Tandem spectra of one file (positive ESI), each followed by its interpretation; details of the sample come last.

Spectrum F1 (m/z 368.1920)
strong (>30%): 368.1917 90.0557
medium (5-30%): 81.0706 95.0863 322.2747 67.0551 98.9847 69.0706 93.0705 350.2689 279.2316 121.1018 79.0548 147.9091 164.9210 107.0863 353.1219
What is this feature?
Ranked ion formulas (unconfirmed): C15H30NO9+ (score 0.65, explains 57%). Under C15H30NO9+: fragment formulas: 95.0863 C7H11+, 81.0706 C6H9+, 69.0706 C5H9+, 67.0551 C5H7+. tR 20.4 min.

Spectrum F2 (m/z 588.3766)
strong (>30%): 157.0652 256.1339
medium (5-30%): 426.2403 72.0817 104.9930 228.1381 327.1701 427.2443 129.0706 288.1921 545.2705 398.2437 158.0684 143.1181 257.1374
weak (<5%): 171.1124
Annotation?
Small ions: 157.0652 C11H9O+, 143.1181 C7H15N2O+, 129.0706 C10H9+. tR 20.4 min.

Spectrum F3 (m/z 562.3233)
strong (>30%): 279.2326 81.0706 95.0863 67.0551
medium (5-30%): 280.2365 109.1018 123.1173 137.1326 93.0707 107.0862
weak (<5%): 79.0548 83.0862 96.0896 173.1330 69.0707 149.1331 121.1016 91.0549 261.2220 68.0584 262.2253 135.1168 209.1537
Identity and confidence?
Ranked ion formulas (unconfirmed): C27H48NO11+ (score 0.59, explains 72%). Under C27H48NO11+: main product ions: 279.2326 C18H31O2+, 123.1173 C9H15+, 109.1018 C8H13+, 95.0863 C7H11+, 81.0706 C6H9+, 67.0551 C5H7+. tR 20.4 min.

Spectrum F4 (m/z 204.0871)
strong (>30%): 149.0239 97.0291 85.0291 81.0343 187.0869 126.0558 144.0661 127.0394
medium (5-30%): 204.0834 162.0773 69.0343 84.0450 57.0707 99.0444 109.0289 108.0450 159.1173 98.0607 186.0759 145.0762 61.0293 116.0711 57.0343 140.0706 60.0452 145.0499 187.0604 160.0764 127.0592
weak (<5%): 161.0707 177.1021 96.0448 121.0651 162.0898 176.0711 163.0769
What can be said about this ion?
Losses from the precursor: C2H2O to 162.0773, C2H4O2 to 144.0661. Fragments: 144.0661 C6H10NO3+, 127.0394 C6H7O3+, 126.0558 C6H8NO2+, 97.0291 C5H5O2+, 85.0291 C4H5O2+, 81.0343 C5H5O+. Ion formula C8H14NO5+; adduct and structure open. Confidence 0.99. tR 20.4 min.

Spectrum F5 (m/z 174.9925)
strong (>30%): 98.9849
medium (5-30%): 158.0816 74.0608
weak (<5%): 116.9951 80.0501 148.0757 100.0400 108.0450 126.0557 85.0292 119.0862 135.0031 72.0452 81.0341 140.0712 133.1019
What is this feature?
No annotation. tR 20.4 min.

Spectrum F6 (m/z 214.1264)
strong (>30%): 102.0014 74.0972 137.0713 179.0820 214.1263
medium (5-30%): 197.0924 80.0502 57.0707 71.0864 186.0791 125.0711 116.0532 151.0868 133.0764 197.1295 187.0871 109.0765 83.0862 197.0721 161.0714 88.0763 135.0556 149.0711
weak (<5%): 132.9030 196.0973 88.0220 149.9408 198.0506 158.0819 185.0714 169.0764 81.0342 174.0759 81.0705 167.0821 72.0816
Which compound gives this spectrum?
Assigned ions: 102.0014 C3H4NOS+, 74.0972 C4H12N+. Ion C11H20NOS+, likely [M+H]+ of C11H19NOS; structure open. Confidence 0.78. tR 20.4 min.
Chance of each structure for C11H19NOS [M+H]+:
  Octhilinone, CCCCCCCCn1sccc1=O: 0.20
  not listed: 0.80

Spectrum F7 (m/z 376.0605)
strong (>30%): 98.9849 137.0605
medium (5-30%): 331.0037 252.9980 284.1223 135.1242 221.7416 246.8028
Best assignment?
Losses from the precursor: C2H7N to 331.0037. Small ions: 137.0605 C8H9O2+. tR 20.4 min.

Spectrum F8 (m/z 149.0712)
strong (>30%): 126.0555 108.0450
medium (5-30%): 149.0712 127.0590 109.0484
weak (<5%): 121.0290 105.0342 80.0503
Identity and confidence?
Ion formula C8H9N2O+; adduct and structure open. Some main peaks are unassigned, so the spectrum may be mixed. tR 20.4 min.

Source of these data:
Source: Cyrtopodium glutiniferum
Acquired on: Q Exactive Plus
Preparation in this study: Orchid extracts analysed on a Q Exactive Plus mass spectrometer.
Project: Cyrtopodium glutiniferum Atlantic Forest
